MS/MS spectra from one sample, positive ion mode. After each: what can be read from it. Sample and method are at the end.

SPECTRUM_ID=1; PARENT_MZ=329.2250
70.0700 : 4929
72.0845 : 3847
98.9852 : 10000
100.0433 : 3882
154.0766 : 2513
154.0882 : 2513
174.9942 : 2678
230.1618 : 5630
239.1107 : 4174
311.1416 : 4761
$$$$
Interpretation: Ion formula C16H30N3O4+; adduct and structure open. What was isolated is the M+1 isotope of that ion. tR 6.2 min.

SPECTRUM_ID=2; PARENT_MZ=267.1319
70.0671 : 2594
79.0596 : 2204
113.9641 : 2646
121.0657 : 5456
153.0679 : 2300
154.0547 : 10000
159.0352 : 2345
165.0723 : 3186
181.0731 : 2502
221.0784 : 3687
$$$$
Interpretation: Unknown. tR 6.2 min.

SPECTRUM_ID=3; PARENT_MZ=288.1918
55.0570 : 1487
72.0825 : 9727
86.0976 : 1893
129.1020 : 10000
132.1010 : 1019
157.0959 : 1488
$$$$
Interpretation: Best ion formula, uncertain: C13H26N3O4+. This spectrum alone may not be enough to confirm it. tR 6.3 min.

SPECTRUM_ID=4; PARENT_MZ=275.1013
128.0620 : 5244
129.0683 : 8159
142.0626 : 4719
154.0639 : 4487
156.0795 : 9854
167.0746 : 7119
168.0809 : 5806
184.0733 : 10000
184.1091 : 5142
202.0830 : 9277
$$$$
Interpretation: No annotation. tR 6.2 min.

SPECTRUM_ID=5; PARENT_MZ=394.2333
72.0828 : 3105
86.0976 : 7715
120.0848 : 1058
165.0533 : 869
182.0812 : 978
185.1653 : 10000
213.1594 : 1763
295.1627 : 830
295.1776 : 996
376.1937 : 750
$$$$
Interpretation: Likely formula C20H31N3O5 ([M+H]+, ion C20H32N3O5+). Class: Polypeptides. tR 6.3 min.
Peak assignments: 213.1594: C11H21N2O2+; 185.1653: C10H21N2O+; 182.0812: C9H12NO3+; 86.0976: C5H12N+
Chance of each structure for C20H31N3O5 [M+H]+: Val-Ile-Tyr, CCC(C)C(NC(=O)C(N)C(C)C)C(=O)NC(Cc1ccc(O)cc1)C(=O)O (0.24); Val-Leu-Tyr, CC(C)CC(NC(=O)C(N)C(C)C)C(=O)NC(Cc1ccc(O)cc1)C(=O)O (0.04); none of these (0.72)

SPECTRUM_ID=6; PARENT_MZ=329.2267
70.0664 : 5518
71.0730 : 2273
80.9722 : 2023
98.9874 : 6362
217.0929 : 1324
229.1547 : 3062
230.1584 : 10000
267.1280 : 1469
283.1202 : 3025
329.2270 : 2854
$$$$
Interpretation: Ion formula C16H30N3O4+; adduct and structure open. What was isolated is the M+1 isotope of that ion. tR 6.2 min.

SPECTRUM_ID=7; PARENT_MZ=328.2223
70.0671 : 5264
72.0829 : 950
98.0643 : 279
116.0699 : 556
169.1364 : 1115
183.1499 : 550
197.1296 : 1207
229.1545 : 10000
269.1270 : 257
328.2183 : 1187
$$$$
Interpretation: [M+H]+ of C16H29N3O4; a weak lead is Diprotin B, CC(C)CC(NC(=O)C1CCCN1C(=O)C(N)C(C)C)C(=O)O or something close to it. Class: Carboxylic acids and derivatives. tR 6.2 min.
Peak assignments: 229.1545: C11H21N2O3+ (C5H9NO lost); 197.1296: C10H17N2O2+; 183.1499: C10H19N2O+; 116.0699: C5H10NO2+
Chance of each structure for C16H29N3O4 [M+H]+: Diprotin B, CC(C)CC(NC(=O)C1CCCN1C(=O)C(N)C(C)C)C(=O)O (0.23); CCC(C)C(NC(=O)C1CCCN1C(=O)C(N)C(C)C)C(=O)O (0.11); none of these (0.66)

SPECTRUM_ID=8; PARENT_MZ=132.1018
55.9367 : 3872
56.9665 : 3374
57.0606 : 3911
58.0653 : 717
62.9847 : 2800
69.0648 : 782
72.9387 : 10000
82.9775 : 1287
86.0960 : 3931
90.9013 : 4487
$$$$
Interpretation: Ion formula C6H14NO2+; adduct and structure open. Some main peaks are unassigned, so the spectrum may be mixed. tR 6.3 min.

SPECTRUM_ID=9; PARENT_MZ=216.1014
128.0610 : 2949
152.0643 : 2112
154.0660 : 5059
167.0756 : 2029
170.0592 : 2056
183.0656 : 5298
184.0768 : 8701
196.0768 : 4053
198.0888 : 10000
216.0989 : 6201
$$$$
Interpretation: Mass differences fit CH4O to 184.0768, C2H6O to 170.0592. tR 6.1 min.

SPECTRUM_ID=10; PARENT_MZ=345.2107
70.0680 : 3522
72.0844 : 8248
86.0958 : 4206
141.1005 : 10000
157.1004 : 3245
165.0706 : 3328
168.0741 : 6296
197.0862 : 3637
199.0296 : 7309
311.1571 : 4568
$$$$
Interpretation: Small ions: 86.0958 C5H12N+. Commonly read as 86.0958 (leucine or isoleucine immonium), though other structures fit. tR 6.1 min.

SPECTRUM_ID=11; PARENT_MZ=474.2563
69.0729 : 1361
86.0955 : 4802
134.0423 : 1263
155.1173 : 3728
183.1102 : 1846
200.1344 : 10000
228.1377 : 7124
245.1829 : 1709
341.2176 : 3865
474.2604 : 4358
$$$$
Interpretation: Likely formula C20H35N5O8 ([M+H]+, ion C20H36N5O8+). tR 6.2 min.
Peak assignments: 474.2604: C20H36N5O8+ precursor; 228.1377: C15H18NO+; 183.1102: C4H15N4O4+; 155.1173: C8H15N2O+; 86.0955: C5H12N+

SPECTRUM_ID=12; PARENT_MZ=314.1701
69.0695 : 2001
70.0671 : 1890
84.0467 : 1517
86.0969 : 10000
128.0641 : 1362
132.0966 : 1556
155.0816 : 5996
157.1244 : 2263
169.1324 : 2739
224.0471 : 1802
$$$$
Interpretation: Best ion formula, uncertain: C14H24N3O5+. This spectrum alone may not be enough to confirm it. tR 6.2 min.
Peak assignments: 155.0816: C7H11N2O2+; 86.0969: C5H12N+; 69.0695: C5H9+

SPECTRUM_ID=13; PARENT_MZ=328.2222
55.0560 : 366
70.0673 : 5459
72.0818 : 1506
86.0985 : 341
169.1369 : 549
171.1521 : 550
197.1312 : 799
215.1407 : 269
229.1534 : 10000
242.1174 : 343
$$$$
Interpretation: Best ion formula, uncertain: C16H30N3O4+. This spectrum alone may not be enough to confirm it. tR 6.2 min.
Peak assignments: 229.1534: C11H21N2O3+ (C5H9NO lost); 72.0818: C4H10N+

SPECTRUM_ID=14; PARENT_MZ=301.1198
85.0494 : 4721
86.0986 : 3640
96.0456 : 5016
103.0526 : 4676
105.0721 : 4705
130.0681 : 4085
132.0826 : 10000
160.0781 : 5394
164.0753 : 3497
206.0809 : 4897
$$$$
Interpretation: Small ions: 96.0456 C5H6NO+. tR 6.1 min.

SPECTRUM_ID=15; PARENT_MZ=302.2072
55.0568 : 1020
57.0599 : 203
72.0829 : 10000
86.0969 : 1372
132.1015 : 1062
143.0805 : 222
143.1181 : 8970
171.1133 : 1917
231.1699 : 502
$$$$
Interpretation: Likely formula C14H27N3O4 ([M+H]+, ion C14H28N3O4+). tR 6.3 min.
Peak assignments: 231.1699: C11H23N2O3+ (C3H5NO lost); 171.1133: C8H15N2O2+; 143.1181: C7H15N2O+; 132.1015: C6H14NO2+; 86.0969: C5H12N+
Chance of each structure for C14H27N3O4 [M+H]+: Ala-Val-Ile, CCC(C)C(NC(=O)C(NC(=O)C(C)N)C(C)C)C(=O)O (0.11); Ala-Val-Leu, CC(C)CC(NC(=O)C(NC(=O)C(C)N)C(C)C)C(=O)O (0.11); none of these (0.78)

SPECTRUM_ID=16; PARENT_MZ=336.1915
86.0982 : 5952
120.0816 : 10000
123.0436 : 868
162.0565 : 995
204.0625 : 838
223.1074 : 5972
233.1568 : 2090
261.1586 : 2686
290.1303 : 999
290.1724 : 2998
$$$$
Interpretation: Likely formula C17H25N3O4 ([M+H]+, ion C17H26N3O4+). Class: Polypeptides. This scan alone may not settle the call. tR 6.2 min.
Peak assignments: 261.1586: C15H21N2O2+ (C2H5NO2 lost); 223.1074: C11H15N2O3+; 123.0436: C7H7O2+; 120.0816: C8H10N+
Chance of each structure for C17H25N3O4 [M+H]+: Ile-Phe-Gly, CCC(C)C(N)C(=O)NC(Cc1ccccc1)C(=O)NCC(=O)O (0.44); none of these (0.56)

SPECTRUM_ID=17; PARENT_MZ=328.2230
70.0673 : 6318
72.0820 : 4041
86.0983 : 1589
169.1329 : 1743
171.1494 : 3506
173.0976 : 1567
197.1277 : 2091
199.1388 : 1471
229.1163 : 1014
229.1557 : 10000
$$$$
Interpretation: [M+H]+ of C16H29N3O4; a weak lead is Diprotin B, CC(C)CC(NC(=O)C1CCCN1C(=O)C(N)C(C)C)C(=O)O or something close to it. tR 6.3 min.
Peak assignments: 229.1557: C11H21N2O3+ (C5H9NO lost); 197.1277: C10H17N2O2+; 171.1494: C9H19N2O+; 169.1329: C9H17N2O+; 72.0820: C4H10N+
Chance of each structure for C16H29N3O4 [M+H]+: Diprotin B, CC(C)CC(NC(=O)C1CCCN1C(=O)C(N)C(C)C)C(=O)O (0.22); CCC(C)C(NC(=O)C1CCCN1C(=O)C(N)C(C)C)C(=O)O (0.11); none of these (0.67)

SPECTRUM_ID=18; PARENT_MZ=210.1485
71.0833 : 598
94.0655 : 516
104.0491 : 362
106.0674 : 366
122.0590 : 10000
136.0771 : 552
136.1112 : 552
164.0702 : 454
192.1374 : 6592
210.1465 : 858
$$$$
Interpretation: Mass differences fit H2O to 192.1374. Small ions: 94.0655 C6H8N+. tR 6.3 min.

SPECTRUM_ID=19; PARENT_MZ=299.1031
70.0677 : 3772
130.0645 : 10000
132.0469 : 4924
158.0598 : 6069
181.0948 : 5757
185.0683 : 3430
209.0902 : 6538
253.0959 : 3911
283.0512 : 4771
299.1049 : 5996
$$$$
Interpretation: No confident match or formula. tR 6.2 min.

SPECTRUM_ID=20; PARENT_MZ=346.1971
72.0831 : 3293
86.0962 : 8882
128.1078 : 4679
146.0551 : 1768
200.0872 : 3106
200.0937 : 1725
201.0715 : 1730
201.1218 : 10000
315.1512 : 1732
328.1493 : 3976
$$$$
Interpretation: Best ion formula, uncertain: C15H28N3O6+. tR 6.2 min.

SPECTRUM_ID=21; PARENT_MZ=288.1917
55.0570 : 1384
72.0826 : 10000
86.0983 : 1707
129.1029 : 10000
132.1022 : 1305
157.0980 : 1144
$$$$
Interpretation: Best ion formula, uncertain: C13H26N3O4+. This spectrum alone may not be enough to confirm it. Some main peaks are unassigned, so the spectrum may be mixed. tR 6.3 min.

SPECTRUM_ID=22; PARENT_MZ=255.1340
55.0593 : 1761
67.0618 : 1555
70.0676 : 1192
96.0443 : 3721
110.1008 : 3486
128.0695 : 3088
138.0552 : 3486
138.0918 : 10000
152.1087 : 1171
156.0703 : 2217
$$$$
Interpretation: Likely formula C12H18N2O4 ([M+H]+, ion C12H19N2O4+). tR 6.2 min.
Peak assignments: 138.0918: C8H12NO+; 138.0552: C7H8NO2+; 96.0443: C5H6NO+

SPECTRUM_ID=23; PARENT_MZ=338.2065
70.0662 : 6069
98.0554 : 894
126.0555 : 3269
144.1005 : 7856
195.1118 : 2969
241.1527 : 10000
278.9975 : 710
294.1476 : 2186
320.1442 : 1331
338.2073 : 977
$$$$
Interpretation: Best ion formula, uncertain: C17H28N3O4+. This spectrum alone may not be enough to confirm it. tR 6.2 min.

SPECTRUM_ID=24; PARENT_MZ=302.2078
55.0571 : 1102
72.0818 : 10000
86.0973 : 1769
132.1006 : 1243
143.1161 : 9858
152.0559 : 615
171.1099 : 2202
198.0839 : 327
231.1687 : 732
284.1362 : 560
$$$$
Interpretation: Best ion formula, uncertain: C14H28N3O4+. This spectrum alone may not be enough to confirm it. Some main peaks are unassigned, so the spectrum may be mixed. tR 6.3 min.

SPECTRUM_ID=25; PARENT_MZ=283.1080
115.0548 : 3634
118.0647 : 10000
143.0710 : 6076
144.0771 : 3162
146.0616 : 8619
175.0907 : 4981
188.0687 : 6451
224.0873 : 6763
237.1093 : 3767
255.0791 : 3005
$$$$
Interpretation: Small ions: 143.0710 C7H11O3+, 118.0647 C8H8N+, 115.0548 C9H7+. tR 6.2 min.

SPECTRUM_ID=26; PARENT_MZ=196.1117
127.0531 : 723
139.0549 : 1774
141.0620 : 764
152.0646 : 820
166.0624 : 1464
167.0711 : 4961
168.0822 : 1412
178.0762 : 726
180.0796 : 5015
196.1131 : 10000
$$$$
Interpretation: Best ion formula, uncertain: C14H14N+. This spectrum alone may not be enough to confirm it. tR 6.1 min.

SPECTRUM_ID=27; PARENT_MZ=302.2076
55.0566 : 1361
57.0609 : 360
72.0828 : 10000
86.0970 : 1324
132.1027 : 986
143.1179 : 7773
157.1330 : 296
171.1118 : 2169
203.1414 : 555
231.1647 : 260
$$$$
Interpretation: Best ion formula, uncertain: C14H28N3O4+. This spectrum alone may not be enough to confirm it. Some main peaks are unassigned, so the spectrum may be mixed. tR 6.3 min.

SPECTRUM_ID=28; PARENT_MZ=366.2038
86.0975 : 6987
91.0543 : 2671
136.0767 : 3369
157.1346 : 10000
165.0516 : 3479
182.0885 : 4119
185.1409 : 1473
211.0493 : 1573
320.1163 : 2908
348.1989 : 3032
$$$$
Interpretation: Best ion formula, uncertain: C18H28N3O5+. This scan alone may not settle the call. tR 6.2 min.
Peak assignments: 211.0493: C9H9NO5+•; 165.0516: C4H9N2O5+; 157.1346: C8H17N2O+; 136.0767: C8H10NO+; 91.0543: C7H7+; 86.0975: C5H12N+
Chance of each structure for C18H27N3O5 [M+H]+: Ile-Ala-Tyr, CCC(C)C(N)C(=O)NC(C)C(=O)NC(Cc1ccc(O)cc1)C(=O)O (0.19); Leu-Ala-Tyr, CC(C)CC(N)C(=O)NC(C)C(=O)NC(Cc1ccc(O)cc1)C(=O)O (0.08); Ala-Leu-Tyr, CC(C)CC(NC(=O)C(C)N)C(=O)NC(Cc1ccc(O)cc1)C(=O)O (0.05); Ala-Ile-Tyr, CCC(C)C(NC(=O)C(C)N)C(=O)NC(Cc1ccc(O)cc1)C(=O)O (0.05); none of these (0.63)

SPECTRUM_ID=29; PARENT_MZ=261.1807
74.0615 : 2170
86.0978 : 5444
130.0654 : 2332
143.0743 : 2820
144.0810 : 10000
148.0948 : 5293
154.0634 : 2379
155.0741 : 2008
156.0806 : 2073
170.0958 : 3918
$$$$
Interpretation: No confident match or formula. tR 6.3 min.

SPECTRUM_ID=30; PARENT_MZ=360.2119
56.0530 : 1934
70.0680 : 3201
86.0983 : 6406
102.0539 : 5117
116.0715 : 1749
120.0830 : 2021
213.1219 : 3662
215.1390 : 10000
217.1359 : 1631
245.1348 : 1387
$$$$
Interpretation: Best ion formula, uncertain: C16H30N3O6+. This spectrum alone may not be enough to confirm it. tR 6.3 min.

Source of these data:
Source given for the study: vinegar
Mass spectrometer: Agilent 5977B,  TripleTOF5600
Sample: material: commercial vinegar
Dataset: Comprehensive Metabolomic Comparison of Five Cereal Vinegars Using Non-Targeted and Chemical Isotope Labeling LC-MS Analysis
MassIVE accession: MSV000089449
